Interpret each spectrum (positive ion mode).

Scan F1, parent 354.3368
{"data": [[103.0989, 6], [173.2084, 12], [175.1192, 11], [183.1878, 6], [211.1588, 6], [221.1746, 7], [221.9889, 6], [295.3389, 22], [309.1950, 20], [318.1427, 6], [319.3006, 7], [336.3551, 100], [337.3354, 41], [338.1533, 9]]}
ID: Ion formula probably C22H44NO2+. Observed at 9.6 min.

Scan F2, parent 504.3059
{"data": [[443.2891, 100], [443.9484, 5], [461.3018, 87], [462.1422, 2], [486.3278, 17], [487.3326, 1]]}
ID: Likely the lipid LPE 18:0 (C23H48NO7P, [M+Na]+). A better scan would help confirm this. Observed at 9.7 min.
Peaks:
- 443.2891 = C22H45NaO5P+ (loss of CH3NO2)
- 461.3018 = C22H47NaO6P+ (loss of HNCO)

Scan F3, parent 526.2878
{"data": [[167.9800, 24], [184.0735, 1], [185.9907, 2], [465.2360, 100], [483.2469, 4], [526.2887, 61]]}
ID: Ranked ion formulas (unconfirmed): C27H41N3NaO6+ (score 0.10, explains 100%). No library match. Observed at 9.7 min.

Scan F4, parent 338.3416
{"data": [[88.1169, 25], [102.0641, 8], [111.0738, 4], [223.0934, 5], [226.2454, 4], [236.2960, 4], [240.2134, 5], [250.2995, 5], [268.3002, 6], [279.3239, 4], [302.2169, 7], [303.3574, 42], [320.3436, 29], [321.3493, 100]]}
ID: The ion is C22H44NO+. A better scan would help confirm this. Some main peaks are unassigned, so the spectrum may be mixed. Observed at 10.0 min.

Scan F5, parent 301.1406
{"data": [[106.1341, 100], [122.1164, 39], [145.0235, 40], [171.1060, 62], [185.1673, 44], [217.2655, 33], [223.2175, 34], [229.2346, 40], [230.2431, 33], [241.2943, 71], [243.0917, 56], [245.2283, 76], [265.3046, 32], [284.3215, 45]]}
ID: The ion is C16H22NaO4+. Another ion of the same compound would help confirm this. Observed at 10.0 min.

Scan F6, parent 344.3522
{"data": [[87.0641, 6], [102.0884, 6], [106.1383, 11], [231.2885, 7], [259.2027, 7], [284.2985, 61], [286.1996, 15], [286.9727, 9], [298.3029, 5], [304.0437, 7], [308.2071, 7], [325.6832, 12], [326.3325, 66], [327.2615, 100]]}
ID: Ion formula probably C21H46NO2+. Some main peaks are unassigned, so the spectrum may be mixed. Observed at 10.1 min.

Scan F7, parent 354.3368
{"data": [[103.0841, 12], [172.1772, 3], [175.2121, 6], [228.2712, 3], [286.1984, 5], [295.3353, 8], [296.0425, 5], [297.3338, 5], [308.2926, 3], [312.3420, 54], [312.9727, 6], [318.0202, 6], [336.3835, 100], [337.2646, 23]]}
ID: Ion formula probably C22H44NO2+. Some main peaks are unassigned, so the spectrum may be mixed. Observed at 10.2 min.

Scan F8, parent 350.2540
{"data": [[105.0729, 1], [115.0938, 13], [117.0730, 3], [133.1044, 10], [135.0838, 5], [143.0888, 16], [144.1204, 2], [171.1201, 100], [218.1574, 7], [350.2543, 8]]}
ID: Ranked ion formulas (unconfirmed): C18H40NOS2+ (score 0.17, explains 83%). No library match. Observed at 10.3 min.

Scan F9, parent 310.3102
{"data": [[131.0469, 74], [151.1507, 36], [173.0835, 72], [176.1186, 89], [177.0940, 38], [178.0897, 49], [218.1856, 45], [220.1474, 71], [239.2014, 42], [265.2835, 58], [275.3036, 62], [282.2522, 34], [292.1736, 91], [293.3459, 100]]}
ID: Ion formula probably C20H40NO+. Some main peaks are unassigned, so the spectrum may be mixed. Observed at 10.5 min.

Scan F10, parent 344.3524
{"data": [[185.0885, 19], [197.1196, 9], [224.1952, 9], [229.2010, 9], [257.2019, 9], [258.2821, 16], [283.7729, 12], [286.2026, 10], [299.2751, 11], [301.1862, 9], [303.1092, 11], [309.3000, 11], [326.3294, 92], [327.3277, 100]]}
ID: Ion formula probably C21H46NO2+. Some main peaks are unassigned, so the spectrum may be mixed. Observed at 10.6 min.

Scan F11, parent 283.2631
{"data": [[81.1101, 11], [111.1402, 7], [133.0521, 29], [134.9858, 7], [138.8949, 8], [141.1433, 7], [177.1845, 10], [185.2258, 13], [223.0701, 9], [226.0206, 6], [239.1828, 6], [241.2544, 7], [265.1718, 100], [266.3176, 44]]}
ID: Ion formula probably C18H35O2+. Some main peaks are unassigned, so the spectrum may be mixed. Observed at 10.8 min.

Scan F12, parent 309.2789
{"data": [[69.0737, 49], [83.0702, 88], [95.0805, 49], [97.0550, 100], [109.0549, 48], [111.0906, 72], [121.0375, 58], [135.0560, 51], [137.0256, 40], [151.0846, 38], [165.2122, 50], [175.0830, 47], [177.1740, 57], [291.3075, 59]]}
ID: Ion formula probably C20H37O2+. Some main peaks are unassigned, so the spectrum may be mixed. Observed at 10.9 min.

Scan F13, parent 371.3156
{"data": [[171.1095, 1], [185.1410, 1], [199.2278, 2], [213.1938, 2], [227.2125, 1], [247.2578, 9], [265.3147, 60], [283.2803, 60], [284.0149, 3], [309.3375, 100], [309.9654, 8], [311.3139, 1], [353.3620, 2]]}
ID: The ion is C22H43O4+. A better scan would help confirm this. Some main peaks are unassigned, so the spectrum may be mixed. Observed at 10.9 min.

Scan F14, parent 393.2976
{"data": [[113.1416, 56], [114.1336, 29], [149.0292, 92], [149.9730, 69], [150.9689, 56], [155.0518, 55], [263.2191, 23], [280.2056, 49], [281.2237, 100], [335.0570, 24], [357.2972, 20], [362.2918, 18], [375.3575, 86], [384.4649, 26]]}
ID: The ion is C22H42NaO4+. Another ion of the same compound would help confirm this. Observed at 10.9 min.

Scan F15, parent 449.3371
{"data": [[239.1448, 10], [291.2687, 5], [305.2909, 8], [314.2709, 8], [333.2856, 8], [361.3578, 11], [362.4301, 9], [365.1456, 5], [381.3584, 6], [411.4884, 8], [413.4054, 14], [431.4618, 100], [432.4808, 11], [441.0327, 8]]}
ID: Ion formula probably C26H45N2O4+. A better scan would help confirm this. Some main peaks are unassigned, so the spectrum may be mixed. Observed at 11.3 min.

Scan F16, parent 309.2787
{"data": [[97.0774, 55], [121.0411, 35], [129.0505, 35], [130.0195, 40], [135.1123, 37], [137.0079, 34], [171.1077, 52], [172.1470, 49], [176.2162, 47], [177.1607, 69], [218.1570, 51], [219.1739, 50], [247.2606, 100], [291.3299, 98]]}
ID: Ion formula probably C20H37O2+. Some main peaks are unassigned, so the spectrum may be mixed. Observed at 11.4 min.

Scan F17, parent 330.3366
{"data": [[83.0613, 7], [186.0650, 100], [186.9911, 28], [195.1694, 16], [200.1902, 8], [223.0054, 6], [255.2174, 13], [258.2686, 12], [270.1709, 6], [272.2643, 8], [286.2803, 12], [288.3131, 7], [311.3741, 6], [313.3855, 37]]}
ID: Ion formula probably C20H44NO2+. Observed at 11.4 min.

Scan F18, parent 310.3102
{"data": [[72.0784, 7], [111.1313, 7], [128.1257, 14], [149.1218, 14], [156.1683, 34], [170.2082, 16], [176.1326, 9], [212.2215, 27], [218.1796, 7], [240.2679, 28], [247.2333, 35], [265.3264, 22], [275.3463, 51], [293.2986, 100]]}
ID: Ion formula probably C20H40NO+. Some main peaks are unassigned, so the spectrum may be mixed. Observed at 11.5 min.

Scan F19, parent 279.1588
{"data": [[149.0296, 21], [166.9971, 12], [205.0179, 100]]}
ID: Ion formula probably C16H23O4+. Some main peaks are unassigned, so the spectrum may be mixed. Observed at 11.5 min.

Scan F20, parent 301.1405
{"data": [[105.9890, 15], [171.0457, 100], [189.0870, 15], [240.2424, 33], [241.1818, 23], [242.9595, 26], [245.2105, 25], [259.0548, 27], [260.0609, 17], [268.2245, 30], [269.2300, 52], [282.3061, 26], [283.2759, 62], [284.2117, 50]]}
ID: The ion is C16H22NaO4+. A better scan would help confirm this. Some main peaks are unassigned, so the spectrum may be mixed. Observed at 11.6 min.

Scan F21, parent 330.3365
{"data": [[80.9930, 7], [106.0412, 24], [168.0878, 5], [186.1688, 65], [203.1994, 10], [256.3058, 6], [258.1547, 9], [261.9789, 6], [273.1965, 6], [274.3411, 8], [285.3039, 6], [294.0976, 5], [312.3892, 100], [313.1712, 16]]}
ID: Ion formula probably C20H44NO2+. Some main peaks are unassigned, so the spectrum may be mixed. Observed at 12.0 min.

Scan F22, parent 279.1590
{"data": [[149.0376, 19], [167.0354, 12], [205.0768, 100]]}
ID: The ion is C16H23O4+. A better scan would help confirm this. Some main peaks are unassigned, so the spectrum may be mixed. Observed at 12.3 min.

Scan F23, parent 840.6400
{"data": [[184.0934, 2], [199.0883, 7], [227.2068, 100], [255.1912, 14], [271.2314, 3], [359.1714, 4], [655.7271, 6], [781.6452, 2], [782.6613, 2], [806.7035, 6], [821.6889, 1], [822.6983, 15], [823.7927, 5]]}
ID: The ion is C44H90NO13+. A better scan would help confirm this. Some main peaks are unassigned, so the spectrum may be mixed. Observed at 12.6 min.

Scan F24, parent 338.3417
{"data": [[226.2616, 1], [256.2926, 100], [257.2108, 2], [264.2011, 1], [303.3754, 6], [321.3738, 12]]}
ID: The ion is C22H44NO+. A better scan would help confirm this. Some main peaks are unassigned, so the spectrum may be mixed. Observed at 12.8 min.

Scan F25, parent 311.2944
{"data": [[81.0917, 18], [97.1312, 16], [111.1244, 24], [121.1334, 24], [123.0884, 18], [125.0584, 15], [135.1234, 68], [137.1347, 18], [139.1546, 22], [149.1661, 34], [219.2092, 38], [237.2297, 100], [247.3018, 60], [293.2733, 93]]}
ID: Ion formula probably C20H39O2+. A better scan would help confirm this. Some main peaks are unassigned, so the spectrum may be mixed. Observed at 13.0 min.

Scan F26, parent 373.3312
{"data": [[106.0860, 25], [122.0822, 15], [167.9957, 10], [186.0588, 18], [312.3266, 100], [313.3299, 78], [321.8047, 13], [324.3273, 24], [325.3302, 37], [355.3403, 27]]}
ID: The ion is C22H45O4+. A better scan would help confirm this. Observed at 13.0 min.

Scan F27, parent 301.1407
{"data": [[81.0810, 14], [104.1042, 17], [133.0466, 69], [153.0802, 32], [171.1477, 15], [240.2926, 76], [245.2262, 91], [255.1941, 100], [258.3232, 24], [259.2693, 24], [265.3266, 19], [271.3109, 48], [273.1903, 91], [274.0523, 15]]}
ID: The ion is C16H22NaO4+. Another ion of the same compound would help confirm this. Observed at 13.1 min.

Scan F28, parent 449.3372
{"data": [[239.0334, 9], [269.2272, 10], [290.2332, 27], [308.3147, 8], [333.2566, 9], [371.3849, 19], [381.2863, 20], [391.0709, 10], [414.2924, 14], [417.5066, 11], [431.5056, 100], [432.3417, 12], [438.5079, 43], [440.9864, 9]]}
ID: Ion formula probably C26H45N2O4+. A better scan would help confirm this. Some main peaks are unassigned, so the spectrum may be mixed. Observed at 13.1 min.

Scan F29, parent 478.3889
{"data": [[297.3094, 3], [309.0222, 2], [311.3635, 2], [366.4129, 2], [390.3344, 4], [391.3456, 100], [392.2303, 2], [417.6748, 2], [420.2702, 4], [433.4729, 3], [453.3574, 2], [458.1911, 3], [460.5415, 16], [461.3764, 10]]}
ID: Ion formula probably C29H52NO4+. Observed at 13.1 min.
Ranked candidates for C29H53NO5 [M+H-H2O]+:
- Orlistat, CCCCCCCCCCCC(CC1OC(=O)C1CCCCCC)OC(=O)C(CC(C)C)NC=O: 0.30
- not listed: 0.70
Peaks:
- 391.3456 = C25H45NO2+•

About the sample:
Sample origin: Homo sapiens
Mass spectrometer: LTQ Orbitrap Velos
Study design: Lipidomics of human cell lines to see how Zika virus infection changes host lipids, especially sphingolipids. Huh7 cells were mock or Zika infected for 24 and 48 h, HEK293T cells expressed ZIKV NS4B versus empty vector, and Huh7 cells were treated with sphingolipid synthesis inhibitors versus vehicle.
Dose: 30 uM
Method: positive ion mode lipidomics, LC-MS/MS
Time: 72 h
Material: cultured cells (lipid extract)
Strain: Huh7 cell line
Dataset: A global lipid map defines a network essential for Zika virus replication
